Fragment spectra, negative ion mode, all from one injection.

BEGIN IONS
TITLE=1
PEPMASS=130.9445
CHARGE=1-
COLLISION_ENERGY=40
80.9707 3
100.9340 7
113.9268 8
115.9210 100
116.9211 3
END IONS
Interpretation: Likely inorganic or metal-containing ion. (p = 0.80). It comes off at 864 s.

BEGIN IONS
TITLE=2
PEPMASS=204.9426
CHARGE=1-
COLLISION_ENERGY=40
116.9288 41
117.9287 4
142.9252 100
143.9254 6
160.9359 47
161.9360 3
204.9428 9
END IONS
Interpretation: Likely inorganic or metal-containing ion. (p = 0.80). It comes off at 865 s.

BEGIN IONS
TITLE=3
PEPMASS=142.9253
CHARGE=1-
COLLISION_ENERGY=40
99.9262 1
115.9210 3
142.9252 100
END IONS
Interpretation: Tentative composition C3BrN2-. It comes off at 861 s.

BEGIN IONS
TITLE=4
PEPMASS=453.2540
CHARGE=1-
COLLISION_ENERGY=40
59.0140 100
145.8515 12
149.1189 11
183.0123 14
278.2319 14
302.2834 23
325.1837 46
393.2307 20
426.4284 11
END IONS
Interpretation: Not annotated. It comes off at 859 s.

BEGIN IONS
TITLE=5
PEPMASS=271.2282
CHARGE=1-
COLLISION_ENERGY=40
59.0140 100 C2H3O2-
225.2241 2
271.2285 65 C16H31O3- precursor
END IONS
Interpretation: Tentative composition C16H31O3-. (p = 0.88). It comes off at 864 s.

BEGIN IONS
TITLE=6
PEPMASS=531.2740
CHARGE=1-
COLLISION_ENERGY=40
78.9589 4 O3P-
152.9961 17 C3H6O5P-
259.2449 6
302.2989 7
303.2330 100 C20H31O2-
531.2725 44 C26H44O9P- precursor
END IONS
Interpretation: A weak lead: LPG 20:4, C26H45O9P, [M-H]-. (p = 0.56). It comes off at 859 s.

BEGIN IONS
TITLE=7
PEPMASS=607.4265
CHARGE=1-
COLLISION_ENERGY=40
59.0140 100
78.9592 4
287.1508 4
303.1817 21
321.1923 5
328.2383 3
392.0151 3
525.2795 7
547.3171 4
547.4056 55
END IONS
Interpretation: Formula candidates: C32H65O6P2- 0.44; C32H63O8S- 0.15. Mass differences fit C2H4O2 to 547.4056. It comes off at 868 s.

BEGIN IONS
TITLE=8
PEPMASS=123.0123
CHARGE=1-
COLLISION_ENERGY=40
60.9753 24 CHOS-
76.9704 13 CHO2S-
90.9859 19 C2H3O2S-
94.9806 8 CH3O3S-
108.9965 100 C2H5O3S-
123.0124 5 C3H7O3S- precursor
END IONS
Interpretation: Tentative composition C3H7O3S-. (p = 0.63). It comes off at 856 s.

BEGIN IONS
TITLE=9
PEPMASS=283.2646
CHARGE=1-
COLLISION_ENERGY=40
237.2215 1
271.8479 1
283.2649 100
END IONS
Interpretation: Ion formula C18H35O2-; adduct and structure open. This scan alone may not settle the call. It comes off at 868 s.

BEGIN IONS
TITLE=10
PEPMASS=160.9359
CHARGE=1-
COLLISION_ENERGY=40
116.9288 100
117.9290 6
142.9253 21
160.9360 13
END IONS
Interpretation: Likely inorganic or metal-containing ion. (p = 0.80). It comes off at 856 s.

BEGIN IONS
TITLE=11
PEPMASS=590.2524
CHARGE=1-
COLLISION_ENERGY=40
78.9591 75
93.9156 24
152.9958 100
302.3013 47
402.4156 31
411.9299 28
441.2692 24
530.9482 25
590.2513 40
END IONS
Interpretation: Ion formula C28H42NNaO9P-; adduct and structure open. This ion alone may not settle the call. It comes off at 866 s.

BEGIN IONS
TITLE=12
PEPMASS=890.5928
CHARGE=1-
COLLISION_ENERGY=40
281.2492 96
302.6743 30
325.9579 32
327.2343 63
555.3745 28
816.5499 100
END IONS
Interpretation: Ion formula C50H85NO10P-; adduct and structure open. This scan alone may not settle the call. It comes off at 854 s.

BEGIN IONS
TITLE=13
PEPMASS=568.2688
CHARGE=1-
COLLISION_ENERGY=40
78.9593 58 O3P-
96.9699 5 H2O4P-
152.9962 100 C3H6O5P-
171.0061 3
481.2366 34 C25H38O7P-
568.2706 3 C28H43NO9P- precursor
END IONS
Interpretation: Likely the lipid LPS 22:6 (C28H44NO9P, [M-H]-). (p = 0.87). It comes off at 867 s.

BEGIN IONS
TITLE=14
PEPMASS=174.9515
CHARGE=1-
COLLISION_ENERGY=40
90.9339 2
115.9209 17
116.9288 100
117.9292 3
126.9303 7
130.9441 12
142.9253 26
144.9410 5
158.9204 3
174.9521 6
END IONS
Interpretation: Likely inorganic or metal-containing ion. (p = 0.80). It comes off at 855 s.

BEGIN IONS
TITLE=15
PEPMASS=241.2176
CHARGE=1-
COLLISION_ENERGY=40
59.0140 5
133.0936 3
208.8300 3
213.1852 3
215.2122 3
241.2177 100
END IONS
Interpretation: Tentative composition C15H29O2-. It comes off at 867 s.

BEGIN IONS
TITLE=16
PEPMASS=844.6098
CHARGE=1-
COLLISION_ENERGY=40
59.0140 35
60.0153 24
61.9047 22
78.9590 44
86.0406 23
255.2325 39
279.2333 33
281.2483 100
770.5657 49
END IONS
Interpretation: Ion formula C46H87NO10P-; adduct and structure open. It comes off at 853 s.

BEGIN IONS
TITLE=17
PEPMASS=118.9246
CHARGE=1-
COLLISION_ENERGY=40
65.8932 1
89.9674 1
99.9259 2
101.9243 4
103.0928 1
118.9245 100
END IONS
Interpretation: Likely inorganic or metal-containing ion. (p = 0.65). It comes off at 869 s.

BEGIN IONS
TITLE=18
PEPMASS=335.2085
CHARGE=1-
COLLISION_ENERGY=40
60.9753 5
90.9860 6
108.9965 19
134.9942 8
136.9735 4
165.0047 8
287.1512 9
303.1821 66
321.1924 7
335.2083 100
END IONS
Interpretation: Formula candidates: C16H31O7- 0.87. If right, neutral C16H32O7, [M-H]-. Under C16H31O7-: fragments: 321.1924 C15H29O7-, 303.1821 C15H27O6-, 287.1512 C14H23O6-, 165.0047 C4H5O7-, 136.9735 C2HO7-, 134.9942 C3H3O6-. Mass differences fit CH4O to 303.1821. It comes off at 855 s.

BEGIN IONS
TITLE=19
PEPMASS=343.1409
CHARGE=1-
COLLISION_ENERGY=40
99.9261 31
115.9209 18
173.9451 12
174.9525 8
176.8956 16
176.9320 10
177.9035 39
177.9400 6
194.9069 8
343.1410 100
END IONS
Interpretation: Likely metal adduct ion. (p = 0.76). It comes off at 856 s.

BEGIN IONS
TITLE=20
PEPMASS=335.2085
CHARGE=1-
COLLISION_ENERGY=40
60.9753 4
90.9859 6
108.9965 16
134.9942 8 C3H3O6-
136.9733 4 C2HO7-
165.0047 6 C4H5O7-
287.1509 10 C14H23O6-
303.1820 60 C15H27O6-
321.1927 7 C15H29O7-
335.2083 100 C16H31O7- precursor
END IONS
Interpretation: Tentative composition C16H31O7-. This ion alone may not settle the call. (p = 0.71). It comes off at 866 s.

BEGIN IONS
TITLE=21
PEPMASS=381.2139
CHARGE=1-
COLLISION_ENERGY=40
59.0140 100 C2H3O2-
76.9703 3
303.1827 3
321.1923 12 C15H29O7-
END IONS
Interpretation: Tentative composition C17H33O9-. This scan alone may not settle the call. (p = 0.76). It comes off at 868 s.

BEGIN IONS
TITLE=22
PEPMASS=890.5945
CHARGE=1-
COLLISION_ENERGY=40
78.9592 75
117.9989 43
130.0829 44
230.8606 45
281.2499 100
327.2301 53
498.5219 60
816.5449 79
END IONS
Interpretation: Likely formula C48H82NO8P ([M+CH3COO]-, ion C50H85NO10P-). It comes off at 866 s.

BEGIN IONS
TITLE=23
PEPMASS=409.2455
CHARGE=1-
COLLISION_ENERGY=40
59.0140 100 C2H3O2-
76.9701 11
152.9961 15
349.2270 17
END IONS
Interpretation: Tentative composition C19H37O9-. This scan alone may not settle the call. (p = 0.70). It comes off at 869 s.

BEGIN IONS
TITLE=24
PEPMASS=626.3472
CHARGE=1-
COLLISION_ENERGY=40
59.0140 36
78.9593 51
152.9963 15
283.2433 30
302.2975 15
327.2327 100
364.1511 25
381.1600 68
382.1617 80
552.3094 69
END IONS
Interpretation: Tentative composition C32H53NO9P-. It comes off at 863 s.

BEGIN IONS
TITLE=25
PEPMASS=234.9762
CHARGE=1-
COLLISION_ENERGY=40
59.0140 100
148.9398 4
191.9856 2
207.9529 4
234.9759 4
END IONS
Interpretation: Formula candidates: C6H4ClN2O6- 0.10. It comes off at 869 s.

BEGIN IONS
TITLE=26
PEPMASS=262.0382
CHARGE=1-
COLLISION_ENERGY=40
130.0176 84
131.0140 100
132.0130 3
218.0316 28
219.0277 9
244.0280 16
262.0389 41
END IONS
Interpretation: Likely metal adduct ion. (p = 0.60). It comes off at 864 s.

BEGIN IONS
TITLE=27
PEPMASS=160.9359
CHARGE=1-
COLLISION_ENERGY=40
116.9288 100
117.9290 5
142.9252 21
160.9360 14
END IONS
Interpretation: Likely inorganic or metal-containing ion. (p = 0.80). It comes off at 867 s.

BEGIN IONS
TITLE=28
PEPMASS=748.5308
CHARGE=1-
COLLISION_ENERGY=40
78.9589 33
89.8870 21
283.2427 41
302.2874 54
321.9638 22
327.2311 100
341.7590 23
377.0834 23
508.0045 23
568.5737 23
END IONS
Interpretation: Likely the lipid PE O-38:6 (C43H76NO7P, [M-H]-). It comes off at 853 s.

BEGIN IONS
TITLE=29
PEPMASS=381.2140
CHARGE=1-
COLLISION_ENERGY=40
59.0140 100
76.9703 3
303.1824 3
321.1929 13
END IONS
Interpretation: Formula candidates: C17H33O9- 0.85. Under C17H33O9-: fragment formulas: 321.1929 C15H29O7-, 59.0140 C2H3O2-. Mass differences fit C2H4O2 to 321.1929. It comes off at 856 s.

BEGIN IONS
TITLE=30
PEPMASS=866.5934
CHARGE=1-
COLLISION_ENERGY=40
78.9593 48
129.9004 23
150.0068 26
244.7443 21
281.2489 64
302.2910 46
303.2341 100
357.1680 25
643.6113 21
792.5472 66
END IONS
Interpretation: [M+CH3COO]- of PC 38:5, C46H82NO8P. It comes off at 863 s.

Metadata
Species: Mus musculus
Mass spectrometer: Thermo Q Exactive HF hybrid Orbitrap
Study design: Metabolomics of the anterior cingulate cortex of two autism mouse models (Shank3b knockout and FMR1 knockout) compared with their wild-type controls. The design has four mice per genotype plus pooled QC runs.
Genotype: wild type
Strain: FVB129 (wild-type control for FMR1)
Material: anterior cingulate cortex
Sample: chromatography: Reversed phase; Thermo Hypersil GOLD aQ (100 x 2.1mm,1.9um); treatment: WT
Title: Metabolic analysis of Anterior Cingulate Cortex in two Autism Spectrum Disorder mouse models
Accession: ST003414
